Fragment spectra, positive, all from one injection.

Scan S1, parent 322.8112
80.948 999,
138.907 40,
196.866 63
Likely inorganic or metal-containing ion. Retention 0.7 min. CE 35.

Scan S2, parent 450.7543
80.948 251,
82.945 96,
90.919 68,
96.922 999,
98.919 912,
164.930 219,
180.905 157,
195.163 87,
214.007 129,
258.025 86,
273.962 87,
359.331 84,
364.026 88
Likely inorganic or metal-containing ion. The spectrum may be mixed. Retention 0.7 min. CE 35.

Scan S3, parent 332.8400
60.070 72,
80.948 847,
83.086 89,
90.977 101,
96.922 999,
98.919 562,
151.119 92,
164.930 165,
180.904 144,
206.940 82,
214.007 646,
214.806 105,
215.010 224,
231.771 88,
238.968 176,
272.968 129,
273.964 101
Likely inorganic or metal-containing ion. The spectrum may be mixed. Retention 0.7 min. CE 35.

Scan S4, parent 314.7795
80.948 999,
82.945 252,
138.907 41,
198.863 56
Likely inorganic or metal-containing ion. Retention 0.7 min. CE 35.

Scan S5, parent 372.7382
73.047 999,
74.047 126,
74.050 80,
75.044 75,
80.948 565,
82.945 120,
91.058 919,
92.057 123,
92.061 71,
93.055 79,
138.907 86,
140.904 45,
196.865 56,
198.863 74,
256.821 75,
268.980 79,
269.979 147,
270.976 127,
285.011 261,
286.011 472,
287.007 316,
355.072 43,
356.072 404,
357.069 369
Likely inorganic or metal-containing ion. This scan alone may not settle the call. The spectrum may be mixed. Retention 0.7 min. CE 35.

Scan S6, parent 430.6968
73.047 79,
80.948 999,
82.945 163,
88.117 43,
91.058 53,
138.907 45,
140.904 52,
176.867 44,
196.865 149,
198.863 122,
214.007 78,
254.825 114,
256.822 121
Likely inorganic or metal-containing ion. Retention 0.7 min. CE 35.

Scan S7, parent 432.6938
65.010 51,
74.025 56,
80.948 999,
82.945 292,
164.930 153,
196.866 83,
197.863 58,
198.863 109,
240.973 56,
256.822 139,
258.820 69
Likely inorganic or metal-containing ion. Retention 0.7 min. CE 35.

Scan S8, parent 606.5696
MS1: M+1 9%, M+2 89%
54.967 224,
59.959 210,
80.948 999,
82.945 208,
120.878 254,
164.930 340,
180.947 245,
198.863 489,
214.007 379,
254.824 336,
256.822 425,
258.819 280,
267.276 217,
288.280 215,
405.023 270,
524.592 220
Likely inorganic or metal-containing ion. Retention 0.7 min. CE 35.

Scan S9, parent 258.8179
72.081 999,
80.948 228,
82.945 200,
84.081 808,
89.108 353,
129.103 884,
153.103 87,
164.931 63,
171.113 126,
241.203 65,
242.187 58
Likely inorganic or metal-containing ion. This scan alone may not settle the call. Retention 0.7 min. CE 35.

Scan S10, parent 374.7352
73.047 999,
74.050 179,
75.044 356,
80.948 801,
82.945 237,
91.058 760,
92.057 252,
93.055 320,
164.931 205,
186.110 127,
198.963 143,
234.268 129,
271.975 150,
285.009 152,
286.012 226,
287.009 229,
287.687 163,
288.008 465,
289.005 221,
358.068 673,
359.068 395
Likely inorganic or metal-containing ion. This scan alone may not settle the call. Retention 0.7 min. CE 35.

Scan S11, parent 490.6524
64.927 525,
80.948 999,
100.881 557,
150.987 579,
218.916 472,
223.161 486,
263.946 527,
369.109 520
Likely inorganic or metal-containing ion. Retention 0.7 min. CE 35.

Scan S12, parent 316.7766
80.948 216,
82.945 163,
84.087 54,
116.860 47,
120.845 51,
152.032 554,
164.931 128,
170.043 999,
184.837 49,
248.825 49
Likely inorganic or metal-containing ion. This scan alone may not settle the call. Retention 0.7 min. CE 35.

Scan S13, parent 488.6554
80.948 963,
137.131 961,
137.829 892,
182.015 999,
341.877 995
Likely inorganic or metal-containing ion. This scan alone may not settle the call. Retention 0.7 min. CE 35.

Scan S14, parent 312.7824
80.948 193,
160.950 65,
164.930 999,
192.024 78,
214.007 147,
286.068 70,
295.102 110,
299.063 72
Likely inorganic or metal-containing ion. This scan alone may not settle the call. Retention 0.7 min. CE 35.

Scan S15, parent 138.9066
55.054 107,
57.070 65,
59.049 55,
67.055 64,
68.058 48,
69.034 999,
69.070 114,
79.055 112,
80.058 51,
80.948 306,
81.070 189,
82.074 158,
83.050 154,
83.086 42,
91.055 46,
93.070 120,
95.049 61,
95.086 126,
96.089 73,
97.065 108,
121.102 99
No formula scored well. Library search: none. Retention 0.7 min. CE 35.

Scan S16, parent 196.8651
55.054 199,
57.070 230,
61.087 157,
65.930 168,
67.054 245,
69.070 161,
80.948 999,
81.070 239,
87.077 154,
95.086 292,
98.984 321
No formula scored well. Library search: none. Retention 0.7 min. CE 35.

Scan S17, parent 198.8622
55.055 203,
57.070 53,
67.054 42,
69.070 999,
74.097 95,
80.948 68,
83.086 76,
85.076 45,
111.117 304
No formula scored well. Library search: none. Retention 0.7 min. CE 35.

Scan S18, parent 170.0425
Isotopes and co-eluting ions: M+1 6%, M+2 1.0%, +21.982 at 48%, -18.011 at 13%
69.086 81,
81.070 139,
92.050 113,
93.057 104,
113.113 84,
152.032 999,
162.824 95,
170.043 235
Likely glutamic acid, NC(CCC(=O)O)C(=O)O (C5H9NO4, [M+Na]+). Retention 0.7 min. CE 35.
Peak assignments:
152.032 C5H7NNaO3+
170.043 C5H9NNaO4+ (precursor)
Candidates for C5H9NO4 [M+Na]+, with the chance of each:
89% glutamic acid, NC(CCC(=O)O)C(=O)O
11% not listed

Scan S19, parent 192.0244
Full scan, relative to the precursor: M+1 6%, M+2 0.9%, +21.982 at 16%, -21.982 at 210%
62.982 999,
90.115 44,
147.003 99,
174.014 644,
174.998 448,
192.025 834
Losses from the precursor: NH3 to 174.998, H2O to 174.014, C5H7NO3 to 62.982. No formula scored well. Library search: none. Retention 0.7 min. CE 35.

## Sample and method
Source: Vibrio cholerae
MS platform: Thermo Fusion Orbitrap
Method: rp pos
Strain: N16961 background
Material: bacterial cells
Run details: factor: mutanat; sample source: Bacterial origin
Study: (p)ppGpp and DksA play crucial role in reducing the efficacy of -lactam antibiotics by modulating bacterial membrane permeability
